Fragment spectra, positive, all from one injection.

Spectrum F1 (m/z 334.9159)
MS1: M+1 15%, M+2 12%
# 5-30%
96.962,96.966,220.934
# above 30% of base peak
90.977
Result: Reads as inorganic or metal-containing ion. It comes off at 33.5 min. CE 27.5.

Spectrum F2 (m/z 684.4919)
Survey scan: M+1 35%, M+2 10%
# 5-30%
57.071 [C4H9+],69.071 [C5H9+],83.086 [C6H11+],93.071 [C7H9+],95.086 [C7H11+],107.086 [C8H11+],121.102 [C9H13+],123.117 [C9H15+],149.118 [C7H17O3+],149.133 [C11H17+],177.112 [C8H17O4+],191.180 [C14H23+],239.150 [C10H23O6+],283.176 [C12H27O7+],350.893
# above 30% of base peak
89.060 [C4H9O2+],133.086 [C6H13O3+],135.117 [C10H15+]
Result: Best ion formula, uncertain: C34H70NO12+. It comes off at 33.5 min. CE 27.5.
Structure candidates for C34H66O12 [M+NH4]+, most likely first: CC(C)CC(C)(C#CC(C)(CC(C)C)OCCOCCOCCOCCOCCO)OCCOCCOCCOCCOCCO 21%; something else 79%

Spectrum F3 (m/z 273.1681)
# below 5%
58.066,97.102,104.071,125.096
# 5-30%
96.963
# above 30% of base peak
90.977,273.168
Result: Composition C12H26NaO5+; not identified further. This ion alone may not settle the call. The spectrum may be mixed. It comes off at 33.5 min. CE 27.5.

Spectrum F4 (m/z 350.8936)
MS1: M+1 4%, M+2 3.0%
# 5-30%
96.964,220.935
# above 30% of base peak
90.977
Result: Reads as inorganic or metal-containing ion. It comes off at 33.4 min. CE 27.5.

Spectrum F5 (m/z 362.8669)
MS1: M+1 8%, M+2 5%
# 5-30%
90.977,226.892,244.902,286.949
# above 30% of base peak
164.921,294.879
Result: Reads as inorganic or metal-containing ion. It comes off at 33.5 min. CE 27.5.

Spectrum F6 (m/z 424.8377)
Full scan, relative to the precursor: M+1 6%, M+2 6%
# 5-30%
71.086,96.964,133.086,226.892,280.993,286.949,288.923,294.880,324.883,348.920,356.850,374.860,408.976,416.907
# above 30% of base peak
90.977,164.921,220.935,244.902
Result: Reads as inorganic or metal-containing ion. It comes off at 33.5 min. CE 27.5.

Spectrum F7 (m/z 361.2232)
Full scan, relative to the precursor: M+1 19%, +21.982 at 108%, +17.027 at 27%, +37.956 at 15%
# below 5%
96.963,189.076 [C8H13O5+]
# 5-30%
157.014 [C6H5O5+],245.139 [C12H21O5+ (*C(O)(CC(=O)OCCCC)C(=O)OCCCC)]
# above 30% of base peak
129.019 [C5H5O4+],185.081 [C9H13O4+]
Result: Likely Tributyl citrate, CCCCOC(=O)CC(O)(CC(=O)OCCCC)C(=O)OCCCC (C18H32O7, [M+H]+). It comes off at 33.5 min. CE 27.5.
Structure candidates for C18H32O7 [M+H]+, most likely first: Tributyl citrate, CCCCOC(=O)CC(O)(CC(=O)OCCCC)C(=O)OCCCC 82%; tris(2-methylpropyl) 2-hydroxypropane-1,2,3-tricarboxylate, CC(C)COC(=O)CC(O)(CC(=O)OCC(C)C)C(=O)OCC(C)C 5%; something else 13%

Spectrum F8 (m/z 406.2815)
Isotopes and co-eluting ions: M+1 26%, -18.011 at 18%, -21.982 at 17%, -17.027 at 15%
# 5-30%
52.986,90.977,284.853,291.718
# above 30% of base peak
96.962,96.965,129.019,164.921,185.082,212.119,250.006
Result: Composition C20H40NO7+; not identified further. A better scan would help confirm this. Much of the strong signal is not assigned to this ion. It comes off at 33.4 min. CE 27.5.

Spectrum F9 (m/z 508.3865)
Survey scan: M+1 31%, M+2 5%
# 5-30%
83.086 [C6H11+],95.086 [C7H11+],96.963,107.086 [C8H11+],109.102 [C8H13+],121.102 [C9H13+],149.117 [C7H17O3+],149.133 [C11H17+],151.097 [C6H15O4+],153.128 [C10H17O+],177.113 [C8H17O4+],195.123 [C8H19O5+],239.149 [C10H23O6+],283.176 [C12H27O7+]
# above 30% of base peak
89.060 [C4H9O2+],133.086 [C6H13O3+],135.117 [C10H15+],191.180 [C14H23+]
Result: C26H54NO8+; most likely C26H50O8 as [M+NH4]+. No structure assigned. It comes off at 33.4 min. CE 27.5.

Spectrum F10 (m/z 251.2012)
# 5-30%
57.034 [C3H5O+],57.071 [C4H9+],69.071 [C5H9+],83.086 [C6H11+],86.097,95.086 [C7H11+],98.985,109.102 [C8H13+],117.092 [C6H13O2+],119.107 [C6H15O2+],121.102 [C9H13+],133.086,149.118,159.042,251.201 [C16H27O2+ precursor]
# above 30% of base peak
59.050 [C3H7O+],89.060,101.097 [C6H13O+]
Result: C16H27O2+; most likely C16H26O2 as [M+H]+. No structure assigned. The spectrum may be mixed. It comes off at 33.4 min. CE 27.5.

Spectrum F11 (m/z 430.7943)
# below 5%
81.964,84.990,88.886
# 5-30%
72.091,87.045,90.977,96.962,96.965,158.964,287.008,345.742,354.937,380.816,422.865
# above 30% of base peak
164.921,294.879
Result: Reads as inorganic or metal-containing ion. The spectrum may be mixed. It comes off at 33.5 min. CE 27.5.

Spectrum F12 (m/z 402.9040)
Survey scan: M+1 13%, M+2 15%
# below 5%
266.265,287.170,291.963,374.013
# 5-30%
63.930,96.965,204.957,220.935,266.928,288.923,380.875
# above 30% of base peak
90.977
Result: Reads as inorganic or metal-containing ion. It comes off at 33.5 min. CE 27.5.

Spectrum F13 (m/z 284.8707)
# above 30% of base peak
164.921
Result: Reads as inorganic or metal-containing ion. The spectrum may be mixed. It comes off at 33.4 min. CE 27.5.

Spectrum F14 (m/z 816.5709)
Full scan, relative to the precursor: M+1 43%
# 5-30%
83.086 [C6H11+],93.070 [C7H9+],96.962,96.965,107.086 [C8H11+],149.118 [C7H17O3+],177.113 [C8H17O4+],191.180 [C14H23+],215.127,554.856,612.279,636.782,727.777,744.068
# above 30% of base peak
89.060 [C4H9O2+],121.102 [C9H13+],133.086 [C6H13O3+],135.117 [C10H15+]
Result: Best ion formula, uncertain: C40H82NO15+. The call may need more than this one scan. It comes off at 33.5 min. CE 27.5.
Structure candidates for C40H78O15 [M+NH4]+, most likely first: CCCCCCCC(=O)OCCOCCOCCOCCOCCOCCOCCOCCOCCOCCOCCOCCOC(=O)CCCCCCC 31%; CCCCCCCCCC(=O)OCCOCCOCCOCCOCCOCCOCCOCCOCCOCCOCCOCCOC(=O)CCCCC 8%; CCCCC(CC)C(=O)OCCOCCOCCOCCOCCOCCOCCOCCOCCOCCOCCOCCOC(=O)C(CC)CCCC 8%; CCCCCCCC(=O)OCCOCCOCCOCCOCCOCCOCCOCCOCCOCCOCCOCCOC(=O)C(CC)CCCC 6%; something else 47%

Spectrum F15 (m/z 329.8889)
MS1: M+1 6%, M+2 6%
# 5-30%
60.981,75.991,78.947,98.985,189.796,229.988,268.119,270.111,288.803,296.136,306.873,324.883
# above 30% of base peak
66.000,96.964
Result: Reads as inorganic or metal-containing ion. It comes off at 33.5 min. CE 27.5.

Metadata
Species: Homo sapiens
MS platform: Thermo Q Exactive Orbitrap
Study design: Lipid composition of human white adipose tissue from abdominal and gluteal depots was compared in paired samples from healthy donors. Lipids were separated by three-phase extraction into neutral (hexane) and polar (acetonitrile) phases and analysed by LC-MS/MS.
Sample metadata: material: adipose tissue; clinical group: healthy; extract: acetonitrile phase (polar lipids); chromatography: Reversed phase; Thermo Accucore C18 (150 x 2.1mm,2.6um); sample source: Gluteal WAT
Dataset: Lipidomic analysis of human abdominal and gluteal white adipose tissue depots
